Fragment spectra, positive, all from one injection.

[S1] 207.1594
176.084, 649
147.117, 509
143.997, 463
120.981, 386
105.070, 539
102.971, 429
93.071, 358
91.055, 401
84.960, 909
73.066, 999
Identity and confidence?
Ion formula probably C10H23O4+. Much of the strong signal is not assigned to this ion. RT = 9.4 min

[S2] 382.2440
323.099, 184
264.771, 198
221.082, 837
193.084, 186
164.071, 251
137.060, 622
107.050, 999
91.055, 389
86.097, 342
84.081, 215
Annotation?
Low-mass fragments fit 107.050 C7H7O+, 91.055 C7H7+, 86.097 C5H12N+, 84.081 C5H10N+. Often a marker: 91.055 (benzyl or tropylium), 86.097 (leucine or isoleucine immonium), 84.081 (lysine or pipecolate immonium); isomers are possible. No formula scored well. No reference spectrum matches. RT = 9.4 min

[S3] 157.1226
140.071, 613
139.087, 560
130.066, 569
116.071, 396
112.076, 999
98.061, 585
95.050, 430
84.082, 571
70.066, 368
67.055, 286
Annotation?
Low-mass fragments fit 112.076 C6H10NO+, 98.061 C5H8NO+, 84.082 C5H10N+, 67.055 C5H7+. Often a marker: 84.082 (lysine or pipecolate immonium); isomers are possible. No formula scored well. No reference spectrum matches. RT = 9.4 min

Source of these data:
Species: Cyrtopodium glutiniferum
Instrument: Q Exactive Plus
Preparation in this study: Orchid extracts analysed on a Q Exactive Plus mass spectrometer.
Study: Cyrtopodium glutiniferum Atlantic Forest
